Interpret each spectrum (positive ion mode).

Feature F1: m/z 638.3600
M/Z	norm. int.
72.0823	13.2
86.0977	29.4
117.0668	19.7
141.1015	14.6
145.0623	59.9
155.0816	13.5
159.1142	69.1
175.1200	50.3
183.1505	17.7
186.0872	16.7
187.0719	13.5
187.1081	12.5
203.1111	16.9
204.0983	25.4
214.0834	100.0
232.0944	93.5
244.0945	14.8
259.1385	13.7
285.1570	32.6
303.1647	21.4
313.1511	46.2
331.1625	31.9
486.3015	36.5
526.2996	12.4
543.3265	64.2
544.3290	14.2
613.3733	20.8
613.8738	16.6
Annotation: Low-mass fragments fit 159.1142 C7H15N2O2+, 117.0668 C4H9N2O2+. Retention 242 s.

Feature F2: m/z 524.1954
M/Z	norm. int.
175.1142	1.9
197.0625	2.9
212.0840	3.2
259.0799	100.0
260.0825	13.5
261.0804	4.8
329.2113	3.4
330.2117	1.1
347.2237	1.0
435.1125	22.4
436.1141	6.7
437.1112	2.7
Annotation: Unassigned. Retention 245 s.

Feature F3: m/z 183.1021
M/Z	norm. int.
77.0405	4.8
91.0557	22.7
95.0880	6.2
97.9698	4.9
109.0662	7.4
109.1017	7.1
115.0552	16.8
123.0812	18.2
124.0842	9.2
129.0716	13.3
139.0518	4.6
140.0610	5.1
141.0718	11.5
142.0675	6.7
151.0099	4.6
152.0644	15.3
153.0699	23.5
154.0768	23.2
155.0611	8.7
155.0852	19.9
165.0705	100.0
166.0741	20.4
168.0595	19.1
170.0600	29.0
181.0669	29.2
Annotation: Best ion formula, uncertain: C10H15O3+. Some main peaks are unassigned, so the spectrum may be mixed. Retention 252 s.

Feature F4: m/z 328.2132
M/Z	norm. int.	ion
85.0288	11.0	C4H5O2+
93.0704	10.7	C7H9+
105.0709	14.4	C8H9+
107.0876	8.1
109.0665	16.4	C7H9O+
109.1038	7.8
119.0846	9.2
121.1001	11.7
123.0442	6.1	C7H7O2+
123.0815	24.0
125.0967	100.0	C8H13O+
126.0641	5.5
126.1001	7.2
137.0614	9.0	C8H9O2+ (loss of C9H21NO3)
137.0944	6.1
139.0072	6.3
140.0792	5.6
145.1029	11.2	C11H13+ (loss of C6H17NO5)
165.0861	6.0
169.1072	6.9
173.0963	8.5	C12H13O+ (loss of C5H17NO4)
175.1111	10.4
181.0844	9.3
183.0669	5.9	C9H11O4+ (loss of C8H19NO)
221.0462	5.6
240.0536	9.1
255.1237	7.3	C13H19O5+ (loss of C4H11N)
328.2134	17.9	precursor
Annotation: Best ion formula, uncertain: C17H30NO5+. Confidence 0.84. Retention 255 s.

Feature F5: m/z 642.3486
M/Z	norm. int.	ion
158.0828	6.8	C7H12NO3+
159.1174	7.5	C12H15+
161.1328	4.2	C12H17+
199.1492	4.4	C15H19+
209.0810	3.0
209.1327	9.0
210.1377	3.1
213.1631	4.0
223.1499	2.7
227.1449	8.2	C16H19O+
227.1801	4.2	C17H23+
229.1582	2.6
241.1935	2.6
311.0820	4.4
319.2441	19.5	C24H31+
320.2470	6.2
329.1556	4.1	C23H21O2+
332.2228	2.7
333.0646	45.7	C19H11NO5+•
334.0662	4.4
337.2535	52.8	C24H33O+
338.2573	14.1
355.2633	3.9
412.2859	100.0	C26H38NO3+
413.2909	27.9
414.2958	2.6
430.2941	19.7
431.3018	7.0	C23H43O7+
Annotation: Tentatively CC(CCC(=O)NCC(=O)O)C1CCC2C3C(O)CC4CC(OC5OC(C(=O)O)C(O)C(O)C5O)CCC4(C)C3CC(O)C12C or a related isomer (C32H51NO12, [M+H]+). Confidence 0.52. Retention 260 s.
Ranked candidates for C32H51NO12 [M+H]+: CC(CCC(=O)NCC(=O)O)C1CCC2C3C(O)CC4CC(OC5OC(C(=O)O)C(O)C(O)C5O)CCC4(C)C3CC(O)C12C (43%); CC(CCC(=O)NCC(=O)O)C1CCC2C3CCC4CC(OC5OC(C(=O)O)C(O)C(O)C5O)CC(O)C4(C)C3CC(O)C12C (9%); none of these (48%)

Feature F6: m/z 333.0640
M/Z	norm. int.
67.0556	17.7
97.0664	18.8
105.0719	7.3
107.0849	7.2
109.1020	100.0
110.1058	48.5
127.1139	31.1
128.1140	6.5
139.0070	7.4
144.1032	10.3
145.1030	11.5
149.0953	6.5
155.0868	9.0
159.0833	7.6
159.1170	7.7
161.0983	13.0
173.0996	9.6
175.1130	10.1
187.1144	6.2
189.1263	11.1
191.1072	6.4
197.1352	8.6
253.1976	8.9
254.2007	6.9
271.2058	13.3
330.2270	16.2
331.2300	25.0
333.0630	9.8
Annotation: Ion formula C12H14N4NaO4S+; adduct and structure open. Another ion of the same compound would help confirm this. Retention 260 s.

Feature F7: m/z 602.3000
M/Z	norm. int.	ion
98.0610	2.7
109.0312	4.3
126.0553	36.2	C6H8NO2+
127.0398	2.9
133.1031	12.7
134.1092	2.9
135.1192	3.2
138.0564	100.0	C7H8NO2+
139.0597	12.8
144.0670	30.7	C6H10NO3+
149.1320	6.4
159.1191	5.6
167.0871	4.9	C13H11+
168.0662	38.5	C8H10NO3+
169.0700	6.6
173.1305	3.4
186.0770	48.6	C8H12NO4+
187.0812	3.7
197.0804	2.6
204.0876	74.2	C8H14NO5+
205.0903	7.5
283.2445	16.7	C21H31+
284.2447	5.1
323.1449	3.5
331.2288	2.3
333.0652	3.3
341.1560	3.3
428.3015	2.9
Annotation: Best ion formula, uncertain: C29H48NO10S+. Confidence 0.61. Retention 263 s.

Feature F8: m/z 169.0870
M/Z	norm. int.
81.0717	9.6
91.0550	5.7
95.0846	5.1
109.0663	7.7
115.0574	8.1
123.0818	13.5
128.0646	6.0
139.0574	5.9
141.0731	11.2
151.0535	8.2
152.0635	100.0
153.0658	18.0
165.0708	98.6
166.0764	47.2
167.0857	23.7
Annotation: Low-mass fragments fit 91.0550 C7H7+. Retention 266 s.

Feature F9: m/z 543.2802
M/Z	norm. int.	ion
141.0198	13.9	C6H5O4+
149.1346	9.4
161.0966	5.6	C11H13O+
167.0867	42.3	C13H11+
175.1133	6.0	C12H15O+
243.1745	8.6
253.1958	9.2	C19H25+
265.1950	4.7
269.1904	12.9	C19H25O+
271.2065	24.6	C19H27O+
281.1914	7.9	C20H25O+
283.2073	9.6	C20H27O+
284.2101	5.6
287.2001	6.6
293.1893	10.5
299.2021	15.1	C20H27O2+
301.2129	5.8
311.2015	32.5
312.2024	5.1
313.2128	6.9
317.2118	11.9	C20H29O3+
329.2129	93.9	C21H29O3+
330.2161	18.2
331.2271	25.6
332.2301	5.7
347.2223	100.0	C21H31O4+ (loss of C6H12O7)
348.2271	25.3
365.2315	9.4
Annotation: Ion C27H43O11+, likely [M+H]+ of C27H42O11; structure open. Confidence 0.73. Retention 268 s.
Ranked candidates for C27H42O11 [M+H]+: Cortolone-3-glucuronide, CC12CC(OC3OC(C(=O)O)C(O)C(O)C3O)CCC1CCC1C2C(=O)CC2(C)C1CCC2(O)C(O)CO (27%); CC12CCC(O)CC1CCC1C2C(O)CC2(C)C1CCC2(O)C(=O)COC1OC(C(=O)O)C(O)C(O)C1O (10%); CC12CCC(OC3OC(C(=O)O)C(O)C(O)C3O)CC1CCC1C2C(=O)CC2(C)C1CCC2(O)C(O)CO (9%); CC12CCC(O)CC1CCC1C2C(=O)CC2(C)C1CCC2(OC(=O)C(O)C(O)C(O)C(O)CO)C(=O)CO (5%); none of these (49%)

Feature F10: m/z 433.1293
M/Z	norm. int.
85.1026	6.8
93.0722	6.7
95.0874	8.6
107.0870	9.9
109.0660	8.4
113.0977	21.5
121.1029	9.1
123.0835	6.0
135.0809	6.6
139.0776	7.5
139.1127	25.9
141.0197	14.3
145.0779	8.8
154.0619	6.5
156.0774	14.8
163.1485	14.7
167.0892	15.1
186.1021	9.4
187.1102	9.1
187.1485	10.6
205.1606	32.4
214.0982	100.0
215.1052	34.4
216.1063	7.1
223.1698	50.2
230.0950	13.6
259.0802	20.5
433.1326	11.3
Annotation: Low-mass fragments fit 163.1485 C12H19+, 156.0774 C6H10N3O2+, 154.0619 C6H8N3O2+, 141.0197 C6H5O4+, 139.1127 C9H15O+, 109.0660 C7H9O+. Retention 270 s.

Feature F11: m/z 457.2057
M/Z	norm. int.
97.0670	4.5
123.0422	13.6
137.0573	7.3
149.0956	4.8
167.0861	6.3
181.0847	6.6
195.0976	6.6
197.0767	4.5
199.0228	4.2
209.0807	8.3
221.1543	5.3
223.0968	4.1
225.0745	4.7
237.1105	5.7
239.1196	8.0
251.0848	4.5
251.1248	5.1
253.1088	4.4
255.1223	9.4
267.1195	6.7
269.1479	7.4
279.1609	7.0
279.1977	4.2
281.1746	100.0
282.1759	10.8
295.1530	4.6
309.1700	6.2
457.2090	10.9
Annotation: Losses from the precursor: C6H8O6 to 281.1746. Retention 271 s.

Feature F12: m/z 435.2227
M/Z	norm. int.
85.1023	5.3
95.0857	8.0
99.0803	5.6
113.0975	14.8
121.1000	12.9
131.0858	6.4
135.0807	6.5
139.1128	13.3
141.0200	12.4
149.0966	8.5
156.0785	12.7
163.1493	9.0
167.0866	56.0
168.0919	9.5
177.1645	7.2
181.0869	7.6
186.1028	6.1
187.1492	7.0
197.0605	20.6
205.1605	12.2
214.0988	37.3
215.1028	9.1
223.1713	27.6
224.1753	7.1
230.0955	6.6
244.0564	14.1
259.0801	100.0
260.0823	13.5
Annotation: Low-mass fragments fit 163.1493 C12H19+, 139.1128 C9H15O+, 131.0858 C10H11+, 113.0975 C7H13O+, 95.0857 C7H11+, 85.1023 C6H13+. Retention 271 s.

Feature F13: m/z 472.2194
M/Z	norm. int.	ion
97.0658	8.6	C6H9O+
99.0444	10.3	C5H7O2+
123.0435	26.3
137.0598	8.1	C8H9O2+
165.0920	100.0	C10H13O2+
166.0971	15.1
167.0349	10.0	C8H7O4+
179.1069	13.8	C11H15O2+
181.0859	14.0
193.0866	9.6	C11H13O3+
195.0999	7.0
207.1018	7.7
209.0840	26.3	C14H11NO+•
223.0931	15.2
251.1249	10.8
255.1196	9.2	C20H15+
261.1523	6.9
267.1192	8.0
269.1371	10.1
279.1594	6.8
283.1167	7.6
295.1477	6.9
295.1906	13.8
297.1354	10.6	C15H21O6+ (loss of C7H13NO4)
325.1651	7.3	C17H25O6+ (loss of C5H9NO4)
341.1678	8.2
408.4353	6.9
469.2478	7.2
Annotation: Best ion formula, uncertain: C22H34NO10+. Confidence 0.56. Retention 278 s.

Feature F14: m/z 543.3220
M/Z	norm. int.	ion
88.0765	4.9	C4H10NO+
155.0859	2.2
165.0702	1.6
167.0864	100.0	C13H11+
168.0895	13.0
169.0936	1.1
183.0811	7.2	C13H11O+
272.1653	18.0	C17H22NO2+
273.1691	3.4
Annotation: Best ion formula, uncertain: C34H43N2O4+. Class: Benzene and substituted derivatives. Confidence 0.69. Retention 284 s.
Ranked candidates for C17H21NO2 [2M+H]+: Diphenhydramine-N-oxide, C[N+](C)([O-])CCOC(c1ccccc1)c1ccccc1 (30%); none of these (70%)

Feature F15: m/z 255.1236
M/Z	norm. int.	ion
91.0546	8.4	C7H7+ (loss of C6H12O5)
93.0717	11.9
95.0871	9.6	C7H11+ (loss of C6H8O5)
97.0654	10.8	C6H9O+ (loss of C7H10O4)
98.9774	7.8
105.0721	13.0
107.0854	17.2	C8H11+ (loss of C5H8O5)
109.0651	14.6	C7H9O+ (loss of C6H10O4)
119.0848	10.9
121.0654	23.9	C8H9O+ (loss of C5H10O4)
121.1023	18.5	C9H13+ (loss of C4H6O5)
123.0818	22.6
131.0888	12.3
135.0813	100.0	C9H11O+ (loss of C4H8O4)
136.0829	8.4
137.0610	8.4	C8H9O2+ (loss of C5H10O3)
137.0977	26.1	C9H13O+ (loss of C4H6O4)
147.0817	10.4	C10H11O+ (loss of C3H8O4)
149.0986	26.5
150.1014	8.0
151.0768	10.2	C9H11O2+ (loss of C4H8O3)
165.0713	11.6	C13H9+ (loss of H10O5)
167.0894	6.6
172.9751	7.6
173.0934	7.4
177.0929	35.1	C11H13O2+ (loss of C2H6O3)
195.1036	63.5	C11H15O3+ (loss of C2H4O2)
196.1061	8.9
Annotation: Ion C13H19O5+, likely [M+H]+ of C13H18O5; structure open. Confidence 0.88. Retention 288 s.
Ranked candidates for C13H18O5 [M+H]+: 3,4-dimethyl-5-carboxyethyl-2-furanbutanoic acid, Cc1c(CCCC(=O)O)oc(CCC(=O)O)c1C (26%); 4-methyl-5-carboxyethyl-2-furanpentanoic acid, Cc1cc(CCCCC(=O)O)oc1CCC(=O)O (11%); CC1CCC2CC(=O)OC3OC4CCC1C23OO4 (9%); CC12CCC3CCCC4CC(=O)OC(O1)C34OO2 (5%); CC12OCCC3(CCCC4CC(=O)OCC43O1)O2 (4%); none of these (45%)

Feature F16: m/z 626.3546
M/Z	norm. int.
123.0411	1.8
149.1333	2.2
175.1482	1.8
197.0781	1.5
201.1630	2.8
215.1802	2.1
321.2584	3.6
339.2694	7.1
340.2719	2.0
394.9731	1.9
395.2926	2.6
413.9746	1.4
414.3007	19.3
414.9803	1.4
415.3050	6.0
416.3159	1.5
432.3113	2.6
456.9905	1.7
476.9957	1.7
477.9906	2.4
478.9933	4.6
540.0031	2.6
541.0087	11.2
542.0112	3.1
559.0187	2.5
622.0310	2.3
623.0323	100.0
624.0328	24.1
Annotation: Ion formula C32H52NO11+; adduct and structure open. Some main peaks are unassigned, so the spectrum may be mixed. Retention 290 s.

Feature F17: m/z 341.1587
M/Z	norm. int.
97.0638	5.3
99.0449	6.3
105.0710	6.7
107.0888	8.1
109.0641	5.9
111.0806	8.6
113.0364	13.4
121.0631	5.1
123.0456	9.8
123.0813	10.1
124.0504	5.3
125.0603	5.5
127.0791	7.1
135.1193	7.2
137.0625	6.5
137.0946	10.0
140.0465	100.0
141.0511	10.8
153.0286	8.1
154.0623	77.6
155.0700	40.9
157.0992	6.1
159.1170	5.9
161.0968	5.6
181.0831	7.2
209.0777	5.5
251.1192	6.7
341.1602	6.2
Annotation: Best ion formula, uncertain: C15H26NaO7+. This spectrum alone may not be enough to confirm it. Retention 299 s.

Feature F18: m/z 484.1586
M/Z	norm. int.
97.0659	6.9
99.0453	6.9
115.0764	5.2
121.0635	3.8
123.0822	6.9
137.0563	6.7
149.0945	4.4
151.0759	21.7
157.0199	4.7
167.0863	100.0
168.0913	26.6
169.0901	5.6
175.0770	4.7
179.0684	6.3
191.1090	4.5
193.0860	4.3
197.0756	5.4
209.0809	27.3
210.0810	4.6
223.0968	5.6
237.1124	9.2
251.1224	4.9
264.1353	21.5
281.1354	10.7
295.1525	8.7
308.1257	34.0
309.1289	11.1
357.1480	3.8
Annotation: Losses from the precursor: C6H8O6 to 308.1257. Low-mass fragments fit 115.0764 C6H11O2+, 99.0453 C5H7O2+, 97.0659 C6H9O+. Retention 303 s.

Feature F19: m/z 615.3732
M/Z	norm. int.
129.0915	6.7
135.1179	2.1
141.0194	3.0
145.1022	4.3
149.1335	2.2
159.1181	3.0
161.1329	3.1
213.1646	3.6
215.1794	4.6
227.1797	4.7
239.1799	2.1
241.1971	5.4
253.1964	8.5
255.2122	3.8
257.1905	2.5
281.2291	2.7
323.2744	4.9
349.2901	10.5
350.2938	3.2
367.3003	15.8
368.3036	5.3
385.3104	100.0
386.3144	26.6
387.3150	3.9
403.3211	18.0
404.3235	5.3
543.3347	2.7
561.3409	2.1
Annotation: No annotation. Retention 311 s.

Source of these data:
Listed for the study as a whole: Homo sapiens, Vigna unguiculata
Mass spectrometer: maXis
Run details: extract: methanol
Title: legume consumption untargeted MS data
Tags: legume, foodomics, urine, human, food
